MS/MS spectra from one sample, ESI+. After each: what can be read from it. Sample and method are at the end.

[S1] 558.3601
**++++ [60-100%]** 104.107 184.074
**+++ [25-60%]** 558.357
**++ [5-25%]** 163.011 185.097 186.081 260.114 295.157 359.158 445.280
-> Likely the lipid LPC 21:4 (C29H52NO7P, [M+H]+). A better scan would help confirm this. Confidence 0.76. RT = 6.3 min.
Peak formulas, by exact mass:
  104.107 C5H14NO+
  185.097 C13H13O+
  359.158 C17H28O6P+
  558.357 C29H53NO7P+ (precursor)

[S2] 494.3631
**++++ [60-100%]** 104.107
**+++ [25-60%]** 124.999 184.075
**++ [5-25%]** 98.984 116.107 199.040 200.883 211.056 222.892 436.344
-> A weak lead: LPC O-17:1, C25H52NO6P, [M+H]+. Confidence 0.65. RT = 6.4 min.
Peak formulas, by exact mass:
  98.984 H4O4P+
  104.107 C5H14NO+
  116.107 C6H14NO+
  124.999 C2H6O4P+

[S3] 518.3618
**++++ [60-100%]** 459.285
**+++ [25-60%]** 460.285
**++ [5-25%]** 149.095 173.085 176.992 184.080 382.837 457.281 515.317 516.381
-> Ion C25H54NNaO6P+, likely [M+Na]+ of C25H54NO6P; structure open. Likely class: Glycerophospholipids. A better scan would help confirm this. Confidence 0.74. RT = 6.5 min.
Peak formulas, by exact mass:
  176.992 C3H7NaO5P+
  459.285 C22H45NaO6P+

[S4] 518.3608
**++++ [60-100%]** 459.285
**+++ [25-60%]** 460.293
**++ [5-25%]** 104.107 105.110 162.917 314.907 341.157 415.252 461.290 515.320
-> Tentative composition C25H54NNaO6P+. Likely class: Glycerophospholipids. Confidence 0.59. RT = 6.6 min.
Peak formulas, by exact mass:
  104.107 C5H14NO+
  459.285 C22H45NaO6P+

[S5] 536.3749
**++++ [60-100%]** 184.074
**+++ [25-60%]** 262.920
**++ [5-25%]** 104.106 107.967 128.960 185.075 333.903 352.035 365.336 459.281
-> A weak lead: LPC 19:1, C27H54NO7P, [M+H]+. Confidence 0.58. RT = 6.6 min.
Peak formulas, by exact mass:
  104.106 C5H14NO+
  459.281 C24H44O6P+

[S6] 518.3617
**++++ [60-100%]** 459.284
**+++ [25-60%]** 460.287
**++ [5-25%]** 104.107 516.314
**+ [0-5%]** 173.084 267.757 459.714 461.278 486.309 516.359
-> Tentative composition C25H54NNaO6P+. Likely class: Glycerophospholipids. Confidence 0.58. RT = 6.7 min.
Peak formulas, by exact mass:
  104.107 C5H14NO+
  459.284 C22H45NaO6P+

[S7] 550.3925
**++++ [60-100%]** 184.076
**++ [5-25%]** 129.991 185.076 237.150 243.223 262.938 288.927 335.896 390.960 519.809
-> A weak lead: LPC 20:1, C28H56NO7P, [M+H]+. A better scan would help confirm this. Confidence 0.51. RT = 6.8 min.
Peak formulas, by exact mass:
  184.076 C12H10NO+
  237.150 C14H21O3+

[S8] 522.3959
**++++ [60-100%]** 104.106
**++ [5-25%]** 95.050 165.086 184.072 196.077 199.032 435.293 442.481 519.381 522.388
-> Tentative composition C27H57NO6P+. A better scan would help confirm this. Confidence 0.79. RT = 6.9 min.
Peak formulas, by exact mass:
  95.050 C6H7O+
  104.106 C5H14NO+
  184.072 C5H15NO4P+
  522.388 C27H57NO6P+ (precursor)

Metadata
Organism listed for the study: Scleractinia
Instrument: maXis
Preparation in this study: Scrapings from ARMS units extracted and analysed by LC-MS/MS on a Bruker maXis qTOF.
Method: maXis qTOF LC-MS
Material: ARMS unit scrapings
Setting: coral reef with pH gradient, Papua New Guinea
Data set: Papua New Guinea pH gradient ARMS
